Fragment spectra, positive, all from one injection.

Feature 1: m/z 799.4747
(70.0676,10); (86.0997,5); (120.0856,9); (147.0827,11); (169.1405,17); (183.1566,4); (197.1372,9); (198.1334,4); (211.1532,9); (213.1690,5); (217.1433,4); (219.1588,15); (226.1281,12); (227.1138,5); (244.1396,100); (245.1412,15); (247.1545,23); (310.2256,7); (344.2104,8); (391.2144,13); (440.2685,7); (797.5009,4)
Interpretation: Likely formula C40H62N8O9 ([M+H]+, ion C40H63N8O9+). This scan alone may not settle the call. RT = 5.6 min.
Annotated peaks: 217.1433 = C11H21O4+; 219.1588 = C11H23O4+; 226.1281 = C8H20NO6+; 227.1138 = C9H15N4O3+; 244.1396 = C9H18N5O3+; 391.2144 = C11H31N6O9+; 440.2685 = C29H34N3O+

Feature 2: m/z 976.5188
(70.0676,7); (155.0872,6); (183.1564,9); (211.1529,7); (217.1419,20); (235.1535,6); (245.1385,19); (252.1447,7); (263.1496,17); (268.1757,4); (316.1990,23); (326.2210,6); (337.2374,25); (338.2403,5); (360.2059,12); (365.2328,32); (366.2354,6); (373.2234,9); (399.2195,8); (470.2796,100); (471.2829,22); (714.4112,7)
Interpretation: Likely formula C49H69N9O12 ([M+H]+, ion C49H70N9O12+). This scan alone may not settle the call. RT = 5.7 min.
Annotated peaks: 235.1535 = C11H23O5+; 245.1385 = C12H21O5+; 360.2059 = C23H26N3O+; 399.2195 = C13H31N6O8+; 470.2796 = C30H36N3O2+; 714.4112 = C42H56N3O7+

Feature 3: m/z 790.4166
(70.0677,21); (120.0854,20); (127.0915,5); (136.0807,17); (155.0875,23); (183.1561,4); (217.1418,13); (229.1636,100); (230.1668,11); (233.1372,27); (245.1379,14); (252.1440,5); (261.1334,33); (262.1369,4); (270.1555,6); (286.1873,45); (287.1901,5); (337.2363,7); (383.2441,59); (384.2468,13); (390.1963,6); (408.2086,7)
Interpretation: [M+H]+ of C41H55N7O9; a weak lead is CCC(C)C(NC(=O)C1CCCN1C(=O)CNC(=O)C1CCCN1C(=O)C(Cc1ccccc1)NC(=O)C1CCCN1C(=O)C(N)Cc1ccc(O)cc1)C(=O)O or something close to it. This scan alone may not settle the call. RT = 5.7 min.
Annotated peaks: 245.1379 = C12H21O5+; 252.1440 = C10H22NO6+; 261.1334 = C12H21O6+; 286.1873 = C12H24N5O3+; 337.2363 = C20H33O4+; 390.1963 = C27H24N3+; 408.2086 = C15H30N5O8+
Candidates for C41H55N7O9 [M+H]+, with the chance of each: CCC(C)C(NC(=O)C1CCCN1C(=O)CNC(=O)C1CCCN1C(=O)C(Cc1ccccc1)NC(=O)C1CCCN1C(=O)C(N)Cc1ccc(O)cc1)C(=O)O: 62%; other: 38%

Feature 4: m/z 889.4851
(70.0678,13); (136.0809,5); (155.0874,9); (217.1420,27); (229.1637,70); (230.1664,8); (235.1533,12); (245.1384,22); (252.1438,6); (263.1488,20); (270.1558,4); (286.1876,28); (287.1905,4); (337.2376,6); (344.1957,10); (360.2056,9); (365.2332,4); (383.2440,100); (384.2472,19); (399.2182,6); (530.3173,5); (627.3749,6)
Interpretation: Likely formula C46H64N8O10 ([M+H]+, ion C46H65N8O10+). Likely class: Carboxylic acids and derivatives. This scan alone may not settle the call. RT = 5.7 min.
Annotated peaks: 235.1533 = C11H23O5+; 245.1384 = C12H21O5+; 252.1438 = C10H22NO6+; 263.1488 = C12H23O6+; 286.1876 = C12H24N5O3+; 344.1957 = C19H26N3O3+
Candidates for C46H64N8O10 [M+H]+, with the chance of each: CCC(C)C(NC(=O)C1CCCN1C(=O)CNC(=O)C1CCCN1C(=O)C(Cc1ccccc1)NC(=O)C1CCCN1C(=O)C(Cc1ccc(O)cc1)NC(=O)C(N)C(C)C)C(=O)O: 31%; other: 69%

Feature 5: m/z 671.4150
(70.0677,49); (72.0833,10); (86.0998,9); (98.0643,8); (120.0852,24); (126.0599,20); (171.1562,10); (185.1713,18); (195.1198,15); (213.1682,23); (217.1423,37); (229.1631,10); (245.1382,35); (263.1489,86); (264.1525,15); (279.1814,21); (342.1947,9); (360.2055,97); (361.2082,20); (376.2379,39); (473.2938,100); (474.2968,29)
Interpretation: [M+H]+ of C35H54N6O7; a weak lead is CC(C)CC(NC(=O)C(Cc1ccccc1)NC(=O)C1CCCN1C(=O)C1CCCN1C(=O)C(NC(=O)C(N)C(C)C)C(C)C)C(=O)O or something close to it. Likely class: Polypeptides. This scan alone may not settle the call. RT = 5.8 min.
Annotated peaks: 245.1382 = C12H21O5+; 263.1489 = C12H23O6+; 279.1814 = C14H23N4O2+; 376.2379 = C24H30N3O+; 473.2938 = C31H39NO3+•
Candidates for C35H54N6O7 [M+H]+, with the chance of each: CC(C)CC(NC(=O)C(Cc1ccccc1)NC(=O)C1CCCN1C(=O)C1CCCN1C(=O)C(NC(=O)C(N)C(C)C)C(C)C)C(=O)O: 51%; CCC(C)C(NC(=O)C(Cc1ccccc1)NC(=O)C1CCCN1C(=O)C1CCCN1C(=O)C(NC(=O)C(N)C(C)C)C(C)C)C(=O)O (in silico): 4%; other: 45%

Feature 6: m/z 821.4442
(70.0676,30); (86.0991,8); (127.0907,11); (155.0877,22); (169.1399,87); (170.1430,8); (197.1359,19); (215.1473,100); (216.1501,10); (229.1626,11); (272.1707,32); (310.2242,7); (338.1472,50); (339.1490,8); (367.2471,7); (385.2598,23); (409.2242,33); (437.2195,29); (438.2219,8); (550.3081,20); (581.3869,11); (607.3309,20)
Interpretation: Likely formula C38H60N8O12 ([M+H]+, ion C38H61N8O12+). This scan alone may not settle the call. RT = 5.8 min.
Annotated peaks: 272.1707 = C11H22N5O3+; 310.2242 = C15H28N5O2+; 367.2471 = C21H35O5+; 409.2242 = C23H29N4O3+
Candidates for C38H60N8O12 [M+H]+, with the chance of each: CC(C)CC(NC(=O)C(NC(=O)C1CCCN1C(=O)C(CCC(=O)O)NC(=O)C1CCC(=O)N1)C(C)C)C(=O)NCC(=O)N1CCCC1C(=O)NC(C(=O)O)C(C)C (in silico): 16%; other: 84%

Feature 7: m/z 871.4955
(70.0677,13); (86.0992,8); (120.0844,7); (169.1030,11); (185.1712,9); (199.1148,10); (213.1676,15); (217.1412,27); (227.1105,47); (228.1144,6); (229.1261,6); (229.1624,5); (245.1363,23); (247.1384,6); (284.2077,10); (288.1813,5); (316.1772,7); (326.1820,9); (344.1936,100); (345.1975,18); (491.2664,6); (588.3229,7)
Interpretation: Likely formula C43H66N8O11 ([M+H]+, ion C43H67N8O11+). This scan alone may not settle the call. RT = 5.9 min.
Annotated peaks: 217.1412 = C7H17N6O2+; 245.1363 = C8H17N6O3+; 284.2077 = C13H26N5O2+; 316.1772 = C16H22N5O2+; 344.1936 = C14H26N5O5+; 588.3229 = C26H46N5O10+

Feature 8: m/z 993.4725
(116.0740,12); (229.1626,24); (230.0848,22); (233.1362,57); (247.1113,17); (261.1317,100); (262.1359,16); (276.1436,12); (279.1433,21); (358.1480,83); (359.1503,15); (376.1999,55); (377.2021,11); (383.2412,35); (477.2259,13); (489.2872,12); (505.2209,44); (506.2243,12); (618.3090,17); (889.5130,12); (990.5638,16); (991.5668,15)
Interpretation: Tentative composition C47H65N10O14+. This scan alone may not settle the call. RT = 6.0 min.
Annotated peaks: 233.1362 = C7H17N6O3+; 276.1436 = C12H22NO6+; 376.1999 = C19H22N9+

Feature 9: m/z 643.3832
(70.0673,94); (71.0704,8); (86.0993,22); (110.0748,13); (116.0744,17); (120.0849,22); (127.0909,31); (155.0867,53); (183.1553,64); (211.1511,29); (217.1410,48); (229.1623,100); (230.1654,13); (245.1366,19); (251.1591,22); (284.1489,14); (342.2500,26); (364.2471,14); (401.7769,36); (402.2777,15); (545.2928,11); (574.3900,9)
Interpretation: The ion is C33H51N6O7+. This scan alone may not settle the call. Much of the strong signal is not assigned to this ion. RT = 6.0 min

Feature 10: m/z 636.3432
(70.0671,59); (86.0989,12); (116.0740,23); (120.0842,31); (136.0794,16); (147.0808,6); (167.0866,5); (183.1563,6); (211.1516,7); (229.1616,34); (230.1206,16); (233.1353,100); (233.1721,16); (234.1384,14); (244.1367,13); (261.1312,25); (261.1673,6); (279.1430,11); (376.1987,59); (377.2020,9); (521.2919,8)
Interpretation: Tentative composition C34H46N5O7+. This scan alone may not settle the call. RT = 6.1 min

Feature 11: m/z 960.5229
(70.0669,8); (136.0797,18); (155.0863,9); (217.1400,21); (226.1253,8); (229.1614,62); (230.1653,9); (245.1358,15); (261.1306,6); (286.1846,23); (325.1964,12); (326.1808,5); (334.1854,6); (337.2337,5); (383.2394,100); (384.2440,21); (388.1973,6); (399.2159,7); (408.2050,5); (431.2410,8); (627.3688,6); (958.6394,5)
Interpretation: Likely formula C49H69N9O11 ([M+H]+, ion C49H70N9O11+). This scan alone may not settle the call. RT = 6.2 min.
Annotated peaks: 155.0863 = C12H11+; 217.1400 = C7H17N6O2+; 245.1358 = C8H17N6O3+; 261.1306 = C8H17N6O4+; 325.1964 = C13H29N2O7+; 326.1808 = C13H28NO8+; 334.1854 = C15H28NO7+; 399.2159 = C24H31O5+; 408.2050 = C10H30N7O10+

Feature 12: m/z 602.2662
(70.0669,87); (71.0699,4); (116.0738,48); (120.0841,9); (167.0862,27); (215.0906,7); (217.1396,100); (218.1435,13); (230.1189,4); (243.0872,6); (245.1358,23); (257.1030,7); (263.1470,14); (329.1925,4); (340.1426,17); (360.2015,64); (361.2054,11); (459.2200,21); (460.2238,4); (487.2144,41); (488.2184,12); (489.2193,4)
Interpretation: Tentative composition C29H40N5O7S+. This ion alone may not settle the call. RT = 6.2 min

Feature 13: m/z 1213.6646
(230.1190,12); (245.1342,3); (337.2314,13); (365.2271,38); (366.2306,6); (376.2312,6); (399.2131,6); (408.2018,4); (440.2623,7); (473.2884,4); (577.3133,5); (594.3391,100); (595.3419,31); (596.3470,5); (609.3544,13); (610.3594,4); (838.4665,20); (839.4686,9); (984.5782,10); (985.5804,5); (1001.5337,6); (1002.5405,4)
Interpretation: Tentative composition C61H89N12O14+. This scan alone may not settle the call. RT = 6.4 min

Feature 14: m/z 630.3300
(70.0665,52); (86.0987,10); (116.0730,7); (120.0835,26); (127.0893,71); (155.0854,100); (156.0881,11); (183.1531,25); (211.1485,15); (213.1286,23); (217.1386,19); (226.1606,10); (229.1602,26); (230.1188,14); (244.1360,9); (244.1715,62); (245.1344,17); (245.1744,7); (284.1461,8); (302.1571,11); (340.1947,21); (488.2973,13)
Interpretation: Fragments with one fitting formula: 155.0854 C12H11+. RT = 6.4 min

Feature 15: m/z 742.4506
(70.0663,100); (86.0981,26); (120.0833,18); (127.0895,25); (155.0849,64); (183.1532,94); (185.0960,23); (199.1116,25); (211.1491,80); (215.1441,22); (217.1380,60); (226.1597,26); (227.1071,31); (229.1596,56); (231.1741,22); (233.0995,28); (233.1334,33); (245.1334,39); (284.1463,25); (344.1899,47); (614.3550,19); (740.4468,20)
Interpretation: Tentative composition C38H60N7O8+. RT = 6.6 min

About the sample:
Sample origin: Burkholderia
Mass spectrometer: impact
Extract: solid-phase extraction
Genotype: hmgA variant
Strain: Burkholderia cenocepacia J2315
Medium: LB
Data set: Burkholderia trimethoprim LB
Keywords: Burkholderia, Trimethoprim
